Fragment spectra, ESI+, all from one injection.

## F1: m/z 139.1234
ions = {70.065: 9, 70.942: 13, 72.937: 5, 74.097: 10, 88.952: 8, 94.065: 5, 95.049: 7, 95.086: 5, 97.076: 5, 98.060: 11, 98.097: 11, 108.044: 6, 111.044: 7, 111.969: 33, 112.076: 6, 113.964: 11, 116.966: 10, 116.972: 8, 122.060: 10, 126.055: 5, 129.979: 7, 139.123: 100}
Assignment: Tentative composition C8H15N2+. This spectrum alone may not be enough to confirm it. tR 124 s.

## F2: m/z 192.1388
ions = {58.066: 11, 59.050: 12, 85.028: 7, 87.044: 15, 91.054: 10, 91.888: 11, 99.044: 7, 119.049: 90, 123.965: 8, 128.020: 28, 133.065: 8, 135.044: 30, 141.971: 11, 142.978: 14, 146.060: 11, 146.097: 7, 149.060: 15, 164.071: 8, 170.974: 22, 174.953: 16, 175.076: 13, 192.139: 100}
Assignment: Tentatively DEET, CCN(CC)C(=O)c1cccc(C)c1 or a related isomer (C12H17NO, [M+H]+). tR 125 s.

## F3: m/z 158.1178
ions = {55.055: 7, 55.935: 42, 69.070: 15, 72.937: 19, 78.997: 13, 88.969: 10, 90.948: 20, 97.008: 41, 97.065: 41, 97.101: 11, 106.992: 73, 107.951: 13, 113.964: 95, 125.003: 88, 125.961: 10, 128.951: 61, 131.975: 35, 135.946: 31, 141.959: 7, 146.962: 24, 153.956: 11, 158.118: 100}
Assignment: Ion formula C8H16NO2+; adduct and structure open. Much of the strong signal is not assigned to this ion. tR 126 s.

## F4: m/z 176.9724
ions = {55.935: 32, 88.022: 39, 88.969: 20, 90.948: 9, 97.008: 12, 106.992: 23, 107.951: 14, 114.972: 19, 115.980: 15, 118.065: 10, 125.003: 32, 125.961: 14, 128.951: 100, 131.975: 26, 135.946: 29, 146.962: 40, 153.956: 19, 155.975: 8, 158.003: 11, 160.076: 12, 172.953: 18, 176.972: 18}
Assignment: Reads as inorganic or metal-containing ion. Confidence 0.80. tR 127 s.

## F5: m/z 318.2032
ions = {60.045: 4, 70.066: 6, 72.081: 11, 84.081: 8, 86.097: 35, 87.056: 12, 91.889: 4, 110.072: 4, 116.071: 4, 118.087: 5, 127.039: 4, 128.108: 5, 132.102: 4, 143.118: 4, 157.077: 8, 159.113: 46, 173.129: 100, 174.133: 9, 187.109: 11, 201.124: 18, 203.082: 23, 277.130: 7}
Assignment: Tentatively Ser-Val-Leu, CC(C)CC(NC(=O)C(NC(=O)C(N)CO)C(C)C)C(=O)O or a related isomer (C14H27N3O5, [M+H]+). Class: Carboxylic acids and derivatives. Confidence 0.51. tR 128 s.
Chance of each structure for C14H27N3O5 [M+H]+: Ser-Val-Ile, CCC(C)C(NC(=O)C(NC(=O)C(N)CO)C(C)C)C(=O)O 0.20 | Ser-Val-Leu, CC(C)CC(NC(=O)C(NC(=O)C(N)CO)C(C)C)C(=O)O 0.15 | Ser-Leu-Val, CC(C)CC(NC(=O)C(N)CO)C(=O)NC(C(=O)O)C(C)C 0.07 | not listed 0.58
Peak formulas, by exact mass: 60.045 C2H6NO+ | 70.066 C4H8N+ | 72.081 C4H10N+ | 84.081 C5H10N+ | 86.097 C5H12N+ | 87.056 C3H7N2O+ | 118.087 C5H12NO2+ | 128.108 C7H14NO+ | 132.102 C6H14NO2+ | 157.077 C10H9N2+ | 159.113 C7H15N2O2+ | 173.129 C8H17N2O2+ | 187.109 C8H15N2O3+ | 201.124 C9H17N2O3+

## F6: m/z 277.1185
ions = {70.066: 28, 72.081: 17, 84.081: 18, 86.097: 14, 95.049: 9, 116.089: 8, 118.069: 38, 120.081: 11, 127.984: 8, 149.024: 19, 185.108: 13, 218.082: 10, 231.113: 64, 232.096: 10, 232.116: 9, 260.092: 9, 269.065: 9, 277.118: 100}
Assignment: Ion C14H17N2O4+, likely [M+H]+ of C14H16N2O4; structure open. Class: Carboxylic acids and derivatives. Confidence 0.79. tR 128 s.
Peak formulas, by exact mass: 70.066 C4H8N+ | 72.081 C4H10N+ | 84.081 C5H10N+ | 86.097 C5H12N+ | 95.049 C6H7O+ | 120.081 C8H10N+ | 149.024 C8H5O3+ | 185.108 C12H13N2+ (C2H4O4 lost) | 218.082 C12H12NO3+ (C2H5NO lost) | 231.113 C13H15N2O2+ (CH2O2 lost) | 232.096 C13H14NO3+ (CH3NO lost) | 260.092 C14H14NO4+ (NH3 lost) | 277.118 C14H17N2O4+ (precursor)

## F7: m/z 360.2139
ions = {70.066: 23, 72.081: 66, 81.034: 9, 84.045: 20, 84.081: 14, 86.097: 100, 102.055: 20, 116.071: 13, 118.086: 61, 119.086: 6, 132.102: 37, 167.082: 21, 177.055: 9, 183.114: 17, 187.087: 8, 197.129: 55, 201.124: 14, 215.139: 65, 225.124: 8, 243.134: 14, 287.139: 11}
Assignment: Tentatively Glu-Ile-Val, CCC(C)C(NC(=O)C(N)CCC(=O)O)C(=O)NC(C(=O)O)C(C)C or a related isomer (C16H29N3O6, [M+H]+). Class: Polypeptides. Confidence 0.51. tR 128 s.
Chance of each structure for C16H29N3O6 [M+H]+: Glu-Ile-Val, CCC(C)C(NC(=O)C(N)CCC(=O)O)C(=O)NC(C(=O)O)C(C)C 0.34 | Glu-Leu-Val, CC(C)CC(NC(=O)C(N)CCC(=O)O)C(=O)NC(C(=O)O)C(C)C 0.09 | not listed 0.57
Peak formulas, by exact mass: 70.066 C4H8N+ | 72.081 C4H10N+ | 81.034 C5H5O+ | 84.045 C4H6NO+ | 84.081 C5H10N+ | 86.097 C5H12N+ | 102.055 C4H8NO2+ | 116.071 C5H10NO2+ | 118.086 C5H12NO2+ | 119.086 C9H11+ | 132.102 C6H14NO2+ | 167.082 C8H11N2O2+ | 177.055 C10H9O3+ | 183.114 C9H15N2O2+ | 187.087 C11H11N2O+ | 197.129 C10H17N2O2+ | 201.124 C9H17N2O3+ | 215.139 C10H19N2O3+ | 225.124 C11H17N2O3+ | 243.134 C11H19N2O4+

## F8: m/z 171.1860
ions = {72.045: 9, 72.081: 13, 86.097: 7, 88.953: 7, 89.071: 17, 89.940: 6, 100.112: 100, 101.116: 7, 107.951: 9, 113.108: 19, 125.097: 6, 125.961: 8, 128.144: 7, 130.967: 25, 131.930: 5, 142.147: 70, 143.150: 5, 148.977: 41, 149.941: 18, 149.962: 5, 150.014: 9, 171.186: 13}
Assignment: Ion C10H23N2+, likely [M+H]+ of C10H22N2; structure open. Confidence 0.87. tR 130 s.
Chance of each structure for C10H22N2 [M+H]+: N,N,N',N'-tetraethylethene-1,2-diamine, CCN(C=CN(CC)CC)CC 0.17 | not listed 0.83
Peak formulas, by exact mass: 72.081 C4H10N+ (C6H13N lost) | 86.097 C5H12N+ (C5H11N lost) | 100.112 C6H14N+ (C4H9N lost) | 113.108 C6H13N2+ (C4H10 lost) | 128.144 C8H18N+ (C2H5N lost) | 171.186 C10H23N2+ (precursor)

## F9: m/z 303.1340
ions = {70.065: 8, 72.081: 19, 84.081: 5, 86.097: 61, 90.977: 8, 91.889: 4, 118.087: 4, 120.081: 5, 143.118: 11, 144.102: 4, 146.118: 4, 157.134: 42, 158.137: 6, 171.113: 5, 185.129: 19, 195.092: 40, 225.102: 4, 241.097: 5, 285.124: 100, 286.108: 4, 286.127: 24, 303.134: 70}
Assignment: Tentatively Aspergillspin B, OCC(O)C(O)CC(O)c1nccc2c1[nH]c1ccccc12 (C16H18N2O4, [M+H]+). Confidence 0.62. tR 130 s.
Chance of each structure for C16H18N2O4 [M+H]+: Aspergillspin B, OCC(O)C(O)CC(O)c1nccc2c1[nH]c1ccccc12 0.62 | not listed 0.38
Peak formulas, by exact mass: 70.065 C4H8N+ | 72.081 C4H10N+ | 84.081 C5H10N+ | 86.097 C5H12N+ | 118.087 C5H12NO2+ | 120.081 C8H10N+ | 144.102 C7H14NO2+ | 171.113 C8H15N2O2+ | 195.092 C13H11N2+ | 225.102 C14H13N2O+ (C2H6O3 lost) | 241.097 C14H13N2O2+ (C2H6O2 lost) | 285.124 C16H17N2O3+ (H2O lost) | 286.108 C16H16NO4+ (NH3 lost) | 303.134 C16H19N2O4+ (precursor)

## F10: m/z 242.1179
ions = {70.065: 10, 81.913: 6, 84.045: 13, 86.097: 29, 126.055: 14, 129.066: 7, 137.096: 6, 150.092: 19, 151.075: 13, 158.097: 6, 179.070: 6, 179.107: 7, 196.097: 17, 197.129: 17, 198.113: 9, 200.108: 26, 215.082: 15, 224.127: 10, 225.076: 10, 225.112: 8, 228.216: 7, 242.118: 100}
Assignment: Tentative composition C15H16NO2+. tR 132 s.

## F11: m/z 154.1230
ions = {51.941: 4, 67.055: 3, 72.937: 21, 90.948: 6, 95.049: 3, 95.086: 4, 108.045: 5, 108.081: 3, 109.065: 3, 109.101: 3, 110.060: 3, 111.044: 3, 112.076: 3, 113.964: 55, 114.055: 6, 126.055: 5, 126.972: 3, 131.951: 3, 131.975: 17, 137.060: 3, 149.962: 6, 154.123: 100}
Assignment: Tentative composition C9H16NO+. This scan alone may not settle the call. tR 132 s.

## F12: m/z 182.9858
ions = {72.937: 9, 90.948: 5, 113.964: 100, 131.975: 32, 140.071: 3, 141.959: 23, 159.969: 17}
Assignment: Reads as inorganic or metal-containing ion. Confidence 0.80. tR 133 s.

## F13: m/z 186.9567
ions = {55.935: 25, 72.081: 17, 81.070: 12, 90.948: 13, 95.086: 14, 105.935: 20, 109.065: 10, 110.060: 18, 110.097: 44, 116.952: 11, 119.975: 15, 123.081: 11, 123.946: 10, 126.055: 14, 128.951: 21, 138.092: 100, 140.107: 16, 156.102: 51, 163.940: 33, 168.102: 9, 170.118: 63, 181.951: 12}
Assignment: Reads as inorganic or metal-containing ion. This scan alone may not settle the call. Confidence 0.78. tR 134 s.

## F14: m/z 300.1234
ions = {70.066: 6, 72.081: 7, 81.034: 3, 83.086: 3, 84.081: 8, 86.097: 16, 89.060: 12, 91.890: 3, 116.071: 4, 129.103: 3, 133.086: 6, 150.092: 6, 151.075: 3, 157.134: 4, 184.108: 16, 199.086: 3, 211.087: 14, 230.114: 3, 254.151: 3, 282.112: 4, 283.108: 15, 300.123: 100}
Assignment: Tentative composition C17H18NO4+. This scan alone may not settle the call. tR 135 s.

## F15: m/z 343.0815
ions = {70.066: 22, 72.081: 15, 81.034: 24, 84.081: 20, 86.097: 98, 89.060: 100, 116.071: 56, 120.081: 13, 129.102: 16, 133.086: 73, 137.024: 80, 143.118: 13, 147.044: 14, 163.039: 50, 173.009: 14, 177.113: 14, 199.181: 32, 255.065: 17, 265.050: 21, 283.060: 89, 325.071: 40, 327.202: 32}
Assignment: Precursor loses H2O to 325.071, C2H4O2 to 283.060. Low-mass fragments fit 143.118 C7H15N2O+, 133.086 C6H13O3+, 129.102 C6H13N2O+, 120.081 C8H10N+, 116.071 C5H10NO2+, 89.060 C4H9O2+, 86.097 C5H12N+, 84.081 C5H10N+, 81.034 C5H5O+, 72.081 C4H10N+, 70.066 C4H8N+. Commonly read as 133.086 (polyethylene glycol unit), 89.060 (polyethylene glycol unit), 86.097 (leucine or isoleucine immonium), though other structures fit. No formula scored well. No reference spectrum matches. tR 136 s.

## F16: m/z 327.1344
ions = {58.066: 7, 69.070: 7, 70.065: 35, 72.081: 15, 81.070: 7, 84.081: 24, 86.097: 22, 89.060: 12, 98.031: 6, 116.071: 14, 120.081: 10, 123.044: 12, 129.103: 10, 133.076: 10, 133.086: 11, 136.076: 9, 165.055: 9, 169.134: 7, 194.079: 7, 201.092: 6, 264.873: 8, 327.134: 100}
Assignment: Tentative formulas, best first: C18H19N2O4+, score 0.77. If right, neutral C18H18N2O4, [M+H]+. Assuming C18H19N2O4+: fragments: 201.092 C13H13O2+, 165.055 C9H9O3+, 136.076 C8H10NO+, 133.076 C8H9N2+, 129.103 C6H13N2O+, 123.044 C7H7O2+, 120.081 C8H10N+, 116.071 C5H10NO2+, 86.097 C5H12N+, 84.081 C5H10N+, 81.070 C6H9+, 72.081 C4H10N+, 70.065 C4H8N+, 69.070 C5H9+, 58.066 C3H8N+. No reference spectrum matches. tR 136 s.

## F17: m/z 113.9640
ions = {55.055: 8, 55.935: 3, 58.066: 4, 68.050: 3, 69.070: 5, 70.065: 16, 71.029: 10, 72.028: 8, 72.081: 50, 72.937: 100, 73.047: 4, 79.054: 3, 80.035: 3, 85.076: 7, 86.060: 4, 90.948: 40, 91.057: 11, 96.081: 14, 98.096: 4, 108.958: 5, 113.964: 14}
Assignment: Probably not a sample metabolite as such: iron adduct ion, FeC2H4NO+. This scan alone may not settle the call. Confidence 0.95. tR 136 s.

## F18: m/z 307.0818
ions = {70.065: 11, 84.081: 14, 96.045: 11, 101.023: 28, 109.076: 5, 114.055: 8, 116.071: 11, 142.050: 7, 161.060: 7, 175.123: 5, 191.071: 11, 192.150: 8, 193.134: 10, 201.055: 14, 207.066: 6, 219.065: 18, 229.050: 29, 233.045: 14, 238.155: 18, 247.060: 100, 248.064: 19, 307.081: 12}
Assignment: Precursor loses C2H4O2 to 247.060. Low-mass fragments fit 142.050 C6H8NO3+, 116.071 C5H10NO2+, 114.055 C5H8NO2+, 101.023 C4H5O3+, 96.045 C5H6NO+, 84.081 C5H10N+, 70.065 C4H8N+. No formula scored well. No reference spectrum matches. tR 137 s.

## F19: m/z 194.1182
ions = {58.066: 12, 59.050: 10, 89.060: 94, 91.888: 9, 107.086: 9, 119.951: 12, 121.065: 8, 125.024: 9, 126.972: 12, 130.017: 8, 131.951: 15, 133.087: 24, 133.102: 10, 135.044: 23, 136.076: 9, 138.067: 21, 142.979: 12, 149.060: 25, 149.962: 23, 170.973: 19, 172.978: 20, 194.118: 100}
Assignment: Tentative composition C11H16NO2+. Confidence 0.73. tR 138 s.
Peak formulas, by exact mass: 58.066 C3H8N+ | 59.050 C3H7O+ | 107.086 C8H11+ (C3H5NO2 lost) | 121.065 C8H9O+ (C3H7NO lost) | 133.102 C10H13+ (CH3NO2 lost) | 135.044 C8H7O2+ (C3H9N lost) | 136.076 C8H10NO+ (C3H6O lost) | 149.060 C9H9O2+ (C2H7N lost) | 194.118 C11H16NO2+ (precursor)

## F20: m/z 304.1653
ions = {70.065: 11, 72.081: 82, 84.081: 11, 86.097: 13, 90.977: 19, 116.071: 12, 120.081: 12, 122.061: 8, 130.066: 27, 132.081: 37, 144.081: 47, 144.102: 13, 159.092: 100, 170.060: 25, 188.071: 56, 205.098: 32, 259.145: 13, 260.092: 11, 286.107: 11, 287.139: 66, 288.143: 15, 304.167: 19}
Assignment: Likely Val-trp, CC(C)C(N)C(=O)NC(Cc1c[nH]c2ccccc12)C(=O)O or a close isomer (C16H21N3O3, [M+H]+). Class: Carboxylic acids and derivatives. Confidence 0.72. tR 138 s.
Chance of each structure for C16H21N3O3 [M+H]+: Val-trp, CC(C)C(N)C(=O)NC(Cc1c[nH]c2ccccc12)C(=O)O 0.72 | tryptophylvaline, CC(C)C(NC(=O)C(N)Cc1c[nH]c2ccccc12)C(=O)O 0.04 | 2-(2-aminopentanoylamino)-3-(1H-indol-3-yl)propanoic acid, CCCC(N)C(=O)NC(Cc1c[nH]c2ccccc12)C(=O)O 0.03 | not listed 0.21
Peak formulas, by exact mass: 70.065 C4H8N+ | 72.081 C4H10N+ | 84.081 C5H10N+ | 86.097 C5H12N+ | 116.071 C5H10NO2+ | 120.081 C8H10N+ | 122.061 C7H8NO+ | 130.066 C9H8N+ | 132.081 C9H10N+ | 144.081 C10H10N+ | 144.102 C7H14NO2+ | 159.092 C10H11N2+ | 170.060 C11H8NO+ | 188.071 C11H10NO2+ | 205.098 C11H13N2O2+ (C5H9NO lost) | 259.145 C15H19N2O2+ (CH3NO lost) | 287.139 C16H19N2O3+ (NH3 lost) | 304.167 C16H22N3O3+ (precursor)

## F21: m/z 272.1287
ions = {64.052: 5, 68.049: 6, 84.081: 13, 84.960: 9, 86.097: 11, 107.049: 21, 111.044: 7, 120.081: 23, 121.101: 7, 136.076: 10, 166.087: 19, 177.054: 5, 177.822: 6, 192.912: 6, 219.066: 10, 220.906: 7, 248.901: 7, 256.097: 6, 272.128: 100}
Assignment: Tentatively 2-[(2-hydroxyphenyl)methylamino]-3-phenylpropanoic acid, O=C(O)C(Cc1ccccc1)NCc1ccccc1O or a related isomer (C16H17NO3, [M+H]+). Confidence 0.51. tR 139 s.
Peak formulas, by exact mass: 68.049 C4H6N+ | 84.081 C5H10N+ | 86.097 C5H12N+ | 107.049 C7H7O+ | 111.044 C6H7O2+ | 120.081 C8H10N+ | 121.101 C9H13+ | 136.076 C8H10NO+ | 166.087 C9H12NO2+ | 256.097 C15H14NO3+ (CH4 lost) | 272.128 C16H18NO3+ (precursor)

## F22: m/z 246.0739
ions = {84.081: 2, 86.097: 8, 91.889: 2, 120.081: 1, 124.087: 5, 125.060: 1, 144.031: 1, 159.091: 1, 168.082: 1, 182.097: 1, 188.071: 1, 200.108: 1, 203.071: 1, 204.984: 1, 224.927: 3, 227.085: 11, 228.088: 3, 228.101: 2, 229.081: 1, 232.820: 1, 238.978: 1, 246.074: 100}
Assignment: Tentative composition C11H13NNaO4+. This ion alone may not settle the call. tR 140 s.

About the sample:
Organism: Homo sapiens
MS platform: Q Exactive
Preparation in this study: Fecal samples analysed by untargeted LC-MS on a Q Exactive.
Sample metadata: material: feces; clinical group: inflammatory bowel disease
Dataset: IBD Stool Samples Metabolomics
